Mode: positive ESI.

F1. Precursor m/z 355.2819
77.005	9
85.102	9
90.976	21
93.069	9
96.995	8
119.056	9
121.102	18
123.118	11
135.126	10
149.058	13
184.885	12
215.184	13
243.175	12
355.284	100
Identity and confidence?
Best ion formula, uncertain: C21H39O4+. This scan alone may not settle the call. Elutes at 6.7 min.

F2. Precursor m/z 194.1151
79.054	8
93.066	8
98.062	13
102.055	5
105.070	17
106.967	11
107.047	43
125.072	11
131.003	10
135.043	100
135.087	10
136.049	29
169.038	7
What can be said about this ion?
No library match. No formula scored well. Neutral losses: C3H9N to 135.043. Fragments with one fitting formula: 102.055 C4H8NO2+. Elutes at 6.0 min.

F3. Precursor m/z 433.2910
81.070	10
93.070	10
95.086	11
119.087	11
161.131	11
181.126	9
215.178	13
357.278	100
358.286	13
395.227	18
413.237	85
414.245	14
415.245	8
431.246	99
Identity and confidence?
Ion formula C24H42NaO5+; adduct and structure open. This ion alone may not settle the call. Some main peaks are unassigned, so the spectrum may be mixed. Elutes at 6.0 min.

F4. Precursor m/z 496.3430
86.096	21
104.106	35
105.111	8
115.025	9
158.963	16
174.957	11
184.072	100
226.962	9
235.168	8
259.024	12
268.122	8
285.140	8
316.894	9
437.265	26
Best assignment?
Ion formula C24H51NO7P+; adduct and structure open. This scan alone may not settle the call. Elutes at 6.2 min.

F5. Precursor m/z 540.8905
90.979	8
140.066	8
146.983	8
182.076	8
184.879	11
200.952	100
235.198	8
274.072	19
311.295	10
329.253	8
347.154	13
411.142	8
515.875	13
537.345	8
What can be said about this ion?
Likely inorganic or metal-containing ion. This scan alone may not settle the call. Elutes at 6.5 min.

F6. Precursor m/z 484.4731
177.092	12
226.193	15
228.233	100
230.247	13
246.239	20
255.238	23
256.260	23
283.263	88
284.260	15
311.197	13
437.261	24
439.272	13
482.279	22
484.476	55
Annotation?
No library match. Candidate ion formulas, none certain: C30H62NO3+ (score 0.54, explains 42%). Top candidate: [M+H]+ of C30H61NO3. Assuming C30H62NO3+: fragment formulas: 283.263 C18H35O2+, 230.247 C14H32NO+, 228.233 C14H30NO+. Elutes at 6.6 min.

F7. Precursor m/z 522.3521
86.097	8	C5H12N+
104.106	47	C5H14NO+
124.999	6	C2H6O4P+
163.011	7
181.028	7
184.073	100	C5H15NO4P+
184.866	10
192.992	6
194.934	11
224.879	7
249.924	7
413.212	8
417.165	9
504.352	7
Which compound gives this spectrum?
Ion formula C26H53NO7P+; adduct and structure open. Class: Glycerophospholipids. This scan alone may not settle the call. Elutes at 6.3 min.

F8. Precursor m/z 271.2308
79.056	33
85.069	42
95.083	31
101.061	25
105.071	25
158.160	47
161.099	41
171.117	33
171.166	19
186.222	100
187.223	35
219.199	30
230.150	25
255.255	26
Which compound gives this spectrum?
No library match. No formula scored well. Elutes at 6.4 min.

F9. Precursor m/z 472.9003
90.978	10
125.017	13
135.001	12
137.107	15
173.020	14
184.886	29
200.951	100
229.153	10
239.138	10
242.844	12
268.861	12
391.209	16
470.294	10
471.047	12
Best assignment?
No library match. No formula scored well. Fragments with one fitting formula: 137.107 C8H13N2+. Elutes at 6.7 min.

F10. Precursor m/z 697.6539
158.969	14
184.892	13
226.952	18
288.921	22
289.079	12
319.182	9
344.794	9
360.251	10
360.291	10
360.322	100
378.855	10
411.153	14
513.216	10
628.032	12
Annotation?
Best ion formula, uncertain: C44H86N2NaO2+. This scan alone may not settle the call. Some main peaks are unassigned, so the spectrum may be mixed. Elutes at 6.5 min.

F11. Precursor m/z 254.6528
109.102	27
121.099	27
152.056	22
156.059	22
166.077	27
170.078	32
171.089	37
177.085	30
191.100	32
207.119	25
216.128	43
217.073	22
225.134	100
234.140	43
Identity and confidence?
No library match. No formula scored well. Elutes at 6.0 min.

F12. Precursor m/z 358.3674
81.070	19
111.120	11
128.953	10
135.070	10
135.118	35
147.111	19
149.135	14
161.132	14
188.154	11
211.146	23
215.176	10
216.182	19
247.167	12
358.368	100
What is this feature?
Best ion formula, uncertain: C22H48NO2+. This scan alone may not settle the call. Elutes at 6.3 min.

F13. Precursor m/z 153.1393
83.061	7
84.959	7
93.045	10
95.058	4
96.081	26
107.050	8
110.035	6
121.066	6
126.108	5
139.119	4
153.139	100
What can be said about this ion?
Best ion formula, uncertain: C9H17N2+. Elutes at 6.2 min.

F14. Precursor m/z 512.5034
88.075	8	C4H10NO+
89.078	2
95.082	2
102.093	8
228.234	5
256.263	100	C16H34NO+
257.267	17
274.274	5	C16H36NO2+
283.262	87	C18H35O2+
284.267	20
285.271	2
312.293	6
512.503	55	precursor
Which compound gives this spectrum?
Ion formula C32H66NO3+; adduct and structure open. This scan alone may not settle the call. Elutes at 6.7 min.

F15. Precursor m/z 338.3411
81.070	23	C6H9+
83.086	70	C6H11+
93.069	33	C7H9+
97.064	23	C6H9O+
97.101	100	C7H13+
107.085	24	C8H11+
109.100	33
111.080	37	C7H11O+
121.100	37	C9H13+
123.116	26
135.116	52	C10H15+
142.121	26
149.134	44
338.340	38	precursor
What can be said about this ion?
C22H44NO+; most likely C22H43NO as [M+H]+. No structure assigned. Class: Fatty Acyls. Elutes at 6.4 min.

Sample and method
Instrument: maXis
Study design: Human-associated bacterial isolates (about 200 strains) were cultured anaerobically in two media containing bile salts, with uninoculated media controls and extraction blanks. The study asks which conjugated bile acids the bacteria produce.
Time: 72 h anaerobic incubation
Extract: methanol
Run type: medium control
Method: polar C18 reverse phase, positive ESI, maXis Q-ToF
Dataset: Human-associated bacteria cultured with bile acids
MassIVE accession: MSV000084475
